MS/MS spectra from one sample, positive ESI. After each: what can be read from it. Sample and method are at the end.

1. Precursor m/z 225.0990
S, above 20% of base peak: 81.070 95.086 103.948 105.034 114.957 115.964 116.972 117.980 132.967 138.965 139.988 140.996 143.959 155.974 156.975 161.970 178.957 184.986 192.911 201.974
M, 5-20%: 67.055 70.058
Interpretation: Likely inorganic or metal-containing ion. A better scan would help confirm this. (p = 0.78). Retention time: 6.2 min.

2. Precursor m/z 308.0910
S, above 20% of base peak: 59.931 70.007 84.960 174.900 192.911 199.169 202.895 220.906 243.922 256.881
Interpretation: Ion formula probably C16H15NNaO4+. Another ion of the same compound would help confirm this. Some main peaks are unassigned, so the spectrum may be mixed. Retention time: 6.1 min.

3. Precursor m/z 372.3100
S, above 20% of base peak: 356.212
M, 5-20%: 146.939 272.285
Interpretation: Ion formula probably C21H42NO4+. A better scan would help confirm this. Retention time: 6.1 min.

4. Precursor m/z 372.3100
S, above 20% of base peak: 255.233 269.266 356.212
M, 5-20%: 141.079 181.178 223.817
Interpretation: Ion formula probably C21H42NO4+. A better scan would help confirm this. Retention time: 6.2 min.

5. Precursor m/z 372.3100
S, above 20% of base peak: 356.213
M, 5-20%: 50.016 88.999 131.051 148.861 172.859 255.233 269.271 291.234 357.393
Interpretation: Ion formula probably C21H42NO4+. Retention time: 6.2 min.

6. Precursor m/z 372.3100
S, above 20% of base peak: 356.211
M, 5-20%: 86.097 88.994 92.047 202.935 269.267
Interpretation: Ion formula probably C21H42NO4+. A better scan would help confirm this. Retention time: 6.1 min.

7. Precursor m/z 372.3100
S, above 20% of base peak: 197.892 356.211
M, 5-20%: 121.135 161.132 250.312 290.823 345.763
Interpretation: Ion formula probably C21H42NO4+. Retention time: 6.1 min.

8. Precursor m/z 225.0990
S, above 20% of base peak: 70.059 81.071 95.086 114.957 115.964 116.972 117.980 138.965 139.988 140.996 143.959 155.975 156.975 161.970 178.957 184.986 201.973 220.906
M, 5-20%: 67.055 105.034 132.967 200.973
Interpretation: Likely inorganic or metal-containing ion. A better scan would help confirm this. (p = 0.78). Retention time: 6.3 min.

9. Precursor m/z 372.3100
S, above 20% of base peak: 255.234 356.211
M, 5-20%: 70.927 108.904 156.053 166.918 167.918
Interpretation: Ion formula probably C21H42NO4+. Retention time: 6.2 min.

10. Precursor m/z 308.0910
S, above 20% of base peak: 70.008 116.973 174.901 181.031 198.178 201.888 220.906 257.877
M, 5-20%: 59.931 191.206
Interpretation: Ion formula probably C16H15NNaO4+. Another ion of the same compound would help confirm this. Some main peaks are unassigned, so the spectrum may be mixed. Retention time: 6.1 min.

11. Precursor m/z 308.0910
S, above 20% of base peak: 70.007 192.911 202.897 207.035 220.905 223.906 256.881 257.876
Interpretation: Ion formula probably C16H15NNaO4+. Another ion of the same compound would help confirm this. Some main peaks are unassigned, so the spectrum may be mixed. Retention time: 6.1 min.

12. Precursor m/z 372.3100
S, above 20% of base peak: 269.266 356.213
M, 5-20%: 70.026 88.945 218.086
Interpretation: Ion formula probably C21H42NO4+. A better scan would help confirm this. Retention time: 6.1 min.

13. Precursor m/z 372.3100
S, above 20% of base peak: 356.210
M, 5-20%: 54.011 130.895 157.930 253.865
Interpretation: Ion formula probably C21H42NO4+. A better scan would help confirm this. Retention time: 6.1 min.

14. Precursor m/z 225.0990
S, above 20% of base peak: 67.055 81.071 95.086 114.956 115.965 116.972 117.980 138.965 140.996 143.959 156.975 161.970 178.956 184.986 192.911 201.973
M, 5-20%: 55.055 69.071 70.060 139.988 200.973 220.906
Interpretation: Likely inorganic or metal-containing ion. A better scan would help confirm this. (p = 0.78). Retention time: 6.1 min.

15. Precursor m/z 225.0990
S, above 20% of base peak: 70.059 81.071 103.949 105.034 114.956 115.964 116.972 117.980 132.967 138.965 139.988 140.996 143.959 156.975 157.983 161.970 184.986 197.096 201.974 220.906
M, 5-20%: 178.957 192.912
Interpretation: Likely inorganic or metal-containing ion. A better scan would help confirm this. (p = 0.78). Retention time: 6.2 min.

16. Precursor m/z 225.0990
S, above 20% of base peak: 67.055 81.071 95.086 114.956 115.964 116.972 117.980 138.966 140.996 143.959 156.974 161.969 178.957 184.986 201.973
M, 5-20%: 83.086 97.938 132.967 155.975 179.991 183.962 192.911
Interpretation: Likely inorganic or metal-containing ion. A better scan would help confirm this. (p = 0.78). Retention time: 6.3 min.

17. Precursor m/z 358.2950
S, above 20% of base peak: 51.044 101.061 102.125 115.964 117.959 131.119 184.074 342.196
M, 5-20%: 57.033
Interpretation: No confident match or formula. Retention time: 6.1 min.

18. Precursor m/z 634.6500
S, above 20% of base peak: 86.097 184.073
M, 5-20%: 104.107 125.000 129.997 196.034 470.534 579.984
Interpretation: No annotation. Retention time: 6.3 min.

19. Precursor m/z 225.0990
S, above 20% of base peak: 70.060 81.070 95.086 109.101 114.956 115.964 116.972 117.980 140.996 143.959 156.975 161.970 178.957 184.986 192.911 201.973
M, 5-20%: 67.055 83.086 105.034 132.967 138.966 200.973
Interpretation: Likely inorganic or metal-containing ion. A better scan would help confirm this. (p = 0.78). Retention time: 6.2 min.

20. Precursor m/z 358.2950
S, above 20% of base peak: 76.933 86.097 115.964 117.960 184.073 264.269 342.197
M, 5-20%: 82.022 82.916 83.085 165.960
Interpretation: Not annotated. Retention time: 6.3 min.

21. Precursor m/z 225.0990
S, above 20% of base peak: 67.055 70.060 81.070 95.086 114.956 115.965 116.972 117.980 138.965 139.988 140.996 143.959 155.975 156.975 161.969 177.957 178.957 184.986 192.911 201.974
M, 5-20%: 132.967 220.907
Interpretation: Likely inorganic or metal-containing ion. A better scan would help confirm this. (p = 0.78). Retention time: 6.1 min.

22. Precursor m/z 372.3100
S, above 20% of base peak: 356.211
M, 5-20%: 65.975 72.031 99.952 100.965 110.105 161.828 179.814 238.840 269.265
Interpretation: Ion formula probably C21H42NO4+. Retention time: 6.1 min.

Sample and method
Mass spectrometer: Q Exactive
Preparation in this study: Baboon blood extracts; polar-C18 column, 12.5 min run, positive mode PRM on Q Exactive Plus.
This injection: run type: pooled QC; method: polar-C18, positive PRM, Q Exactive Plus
Data set: Massive UTEP BB Pos PRM 04192019
